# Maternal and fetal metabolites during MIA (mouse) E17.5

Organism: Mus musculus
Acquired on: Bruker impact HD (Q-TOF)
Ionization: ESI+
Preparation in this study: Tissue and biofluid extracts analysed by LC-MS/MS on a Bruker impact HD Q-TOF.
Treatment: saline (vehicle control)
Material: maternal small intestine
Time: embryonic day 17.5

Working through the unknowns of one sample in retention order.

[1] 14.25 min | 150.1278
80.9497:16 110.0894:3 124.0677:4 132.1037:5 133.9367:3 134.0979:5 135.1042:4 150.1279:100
Tentative composition C10H16N+.

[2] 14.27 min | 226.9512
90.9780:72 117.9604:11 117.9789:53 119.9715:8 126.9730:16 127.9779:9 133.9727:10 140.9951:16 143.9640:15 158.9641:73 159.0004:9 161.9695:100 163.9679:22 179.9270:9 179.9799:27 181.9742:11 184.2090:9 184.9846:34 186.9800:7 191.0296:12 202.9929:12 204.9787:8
Reads as inorganic or metal-containing ion. (p = 0.80)

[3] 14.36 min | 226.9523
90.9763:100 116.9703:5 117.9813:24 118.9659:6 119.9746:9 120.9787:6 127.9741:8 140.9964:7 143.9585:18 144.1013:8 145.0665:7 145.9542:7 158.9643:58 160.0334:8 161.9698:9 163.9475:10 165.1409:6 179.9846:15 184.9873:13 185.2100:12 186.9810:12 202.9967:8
Reads as inorganic or metal-containing ion. A better scan would help confirm this. (p = 0.75)

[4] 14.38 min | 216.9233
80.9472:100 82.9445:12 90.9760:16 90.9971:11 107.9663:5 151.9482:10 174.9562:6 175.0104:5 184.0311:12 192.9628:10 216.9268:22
Reads as salt cluster ion (C2O2ClF3Na3+). (p = 0.97)

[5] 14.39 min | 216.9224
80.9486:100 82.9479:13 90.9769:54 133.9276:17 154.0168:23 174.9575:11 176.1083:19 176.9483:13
Reads as salt cluster ion (C2O2ClF3Na3+). (p = 0.96)

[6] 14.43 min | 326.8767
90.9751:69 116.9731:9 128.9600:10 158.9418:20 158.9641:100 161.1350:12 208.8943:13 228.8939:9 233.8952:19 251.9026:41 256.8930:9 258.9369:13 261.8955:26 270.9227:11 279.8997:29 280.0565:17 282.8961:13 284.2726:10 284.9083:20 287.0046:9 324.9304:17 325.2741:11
Reads as inorganic or metal-containing ion. (p = 0.65)

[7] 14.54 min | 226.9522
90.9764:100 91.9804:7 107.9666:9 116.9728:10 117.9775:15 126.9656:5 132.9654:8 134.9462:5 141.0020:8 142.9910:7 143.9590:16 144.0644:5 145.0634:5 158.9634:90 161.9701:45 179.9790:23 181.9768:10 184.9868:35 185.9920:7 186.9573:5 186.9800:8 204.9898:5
Reads as inorganic or metal-containing ion. A better scan would help confirm this. (p = 0.76)

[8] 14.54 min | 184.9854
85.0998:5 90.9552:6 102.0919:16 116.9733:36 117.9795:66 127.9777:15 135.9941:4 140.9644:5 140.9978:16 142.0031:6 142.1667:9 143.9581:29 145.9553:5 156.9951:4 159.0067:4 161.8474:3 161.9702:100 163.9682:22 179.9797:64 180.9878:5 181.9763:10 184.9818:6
Reads as inorganic or metal-containing ion. (p = 0.80)

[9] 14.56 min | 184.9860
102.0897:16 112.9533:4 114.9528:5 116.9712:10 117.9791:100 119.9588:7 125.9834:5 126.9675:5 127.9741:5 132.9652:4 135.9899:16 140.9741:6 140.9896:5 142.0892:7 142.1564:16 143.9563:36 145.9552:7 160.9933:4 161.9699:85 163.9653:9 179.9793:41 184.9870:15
Reads as inorganic or metal-containing ion. (p = 0.80)

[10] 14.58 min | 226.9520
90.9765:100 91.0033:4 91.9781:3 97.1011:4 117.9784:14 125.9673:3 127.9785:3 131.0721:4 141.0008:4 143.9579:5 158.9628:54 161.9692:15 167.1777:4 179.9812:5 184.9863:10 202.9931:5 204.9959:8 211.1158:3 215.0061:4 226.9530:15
Reads as inorganic or metal-containing ion. (p = 0.80)

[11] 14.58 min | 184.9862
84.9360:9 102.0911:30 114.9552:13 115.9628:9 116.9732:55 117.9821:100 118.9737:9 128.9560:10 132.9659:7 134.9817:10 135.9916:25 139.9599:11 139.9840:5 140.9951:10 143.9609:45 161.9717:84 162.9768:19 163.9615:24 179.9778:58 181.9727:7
Reads as inorganic or metal-containing ion. (p = 0.80)

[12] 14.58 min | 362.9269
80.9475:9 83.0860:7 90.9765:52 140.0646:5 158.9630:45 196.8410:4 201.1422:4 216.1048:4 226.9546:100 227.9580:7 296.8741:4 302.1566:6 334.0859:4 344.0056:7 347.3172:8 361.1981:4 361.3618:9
Reads as inorganic or metal-containing ion. (p = 0.80)

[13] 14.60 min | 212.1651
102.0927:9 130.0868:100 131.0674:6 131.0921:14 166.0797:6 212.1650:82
Ion C12H22NO2+, likely [M+H]+ of C12H21NO2; structure open. (p = 0.78).
Candidates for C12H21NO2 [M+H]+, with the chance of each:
- 1-(cyclohexylamino)cyclopentane-1-carboxylic acid, O=C(O)C1(NC2CCCCC2)CCCC1 (18%)
- not listed (82%)
Peaks:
- m/z 130.0868 C6H12NO2+ loss of C6H10
- m/z 212.1650 C12H22NO2+ (precursor)

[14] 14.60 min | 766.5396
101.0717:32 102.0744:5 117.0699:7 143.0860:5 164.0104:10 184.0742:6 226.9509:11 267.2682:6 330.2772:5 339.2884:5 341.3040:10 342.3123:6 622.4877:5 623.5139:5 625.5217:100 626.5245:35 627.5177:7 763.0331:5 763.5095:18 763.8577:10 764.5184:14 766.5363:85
Ion formula C43H77NO8P+; adduct and structure open.

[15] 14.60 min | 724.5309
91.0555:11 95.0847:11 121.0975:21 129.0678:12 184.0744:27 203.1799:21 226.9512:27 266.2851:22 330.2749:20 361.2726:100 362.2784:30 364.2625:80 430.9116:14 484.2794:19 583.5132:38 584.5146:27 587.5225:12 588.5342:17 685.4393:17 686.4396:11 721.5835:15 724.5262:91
Ion formula C41H75NO7P+; adduct and structure open. A better scan would help confirm this.

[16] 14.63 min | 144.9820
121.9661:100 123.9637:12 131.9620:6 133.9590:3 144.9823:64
Reads as inorganic or metal-containing ion. (p = 0.80)

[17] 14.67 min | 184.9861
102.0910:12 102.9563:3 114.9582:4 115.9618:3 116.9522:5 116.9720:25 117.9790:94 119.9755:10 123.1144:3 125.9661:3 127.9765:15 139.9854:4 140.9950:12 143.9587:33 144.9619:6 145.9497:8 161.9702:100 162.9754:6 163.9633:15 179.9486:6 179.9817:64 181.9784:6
Reads as inorganic or metal-containing ion. (p = 0.80)

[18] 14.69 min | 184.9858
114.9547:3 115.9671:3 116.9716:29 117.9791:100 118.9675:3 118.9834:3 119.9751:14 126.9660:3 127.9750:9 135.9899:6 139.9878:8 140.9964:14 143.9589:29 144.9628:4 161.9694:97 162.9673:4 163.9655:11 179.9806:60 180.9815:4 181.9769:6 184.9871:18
Reads as inorganic or metal-containing ion. (p = 0.80)

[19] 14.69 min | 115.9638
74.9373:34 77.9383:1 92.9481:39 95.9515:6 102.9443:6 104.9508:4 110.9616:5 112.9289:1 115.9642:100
Reads as inorganic or metal-containing ion. (p = 0.80)

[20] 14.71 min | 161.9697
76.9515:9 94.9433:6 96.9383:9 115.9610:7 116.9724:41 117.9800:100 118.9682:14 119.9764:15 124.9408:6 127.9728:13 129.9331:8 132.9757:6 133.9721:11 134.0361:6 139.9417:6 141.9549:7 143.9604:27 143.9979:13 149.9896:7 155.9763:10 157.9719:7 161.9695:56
Reads as inorganic or metal-containing ion. (p = 0.80)

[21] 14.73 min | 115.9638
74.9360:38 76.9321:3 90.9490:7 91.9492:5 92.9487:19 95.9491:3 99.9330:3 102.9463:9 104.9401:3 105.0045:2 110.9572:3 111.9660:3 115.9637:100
Reads as inorganic or metal-containing ion. (p = 0.80)

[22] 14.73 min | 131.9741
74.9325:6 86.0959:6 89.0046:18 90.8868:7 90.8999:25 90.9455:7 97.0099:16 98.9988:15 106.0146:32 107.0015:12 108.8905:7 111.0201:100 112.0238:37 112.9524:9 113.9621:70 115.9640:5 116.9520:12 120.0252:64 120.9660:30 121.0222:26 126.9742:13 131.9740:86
Reads as iron adduct ion (FeC2H6NO2+). A better scan would help confirm this. (p = 0.95)
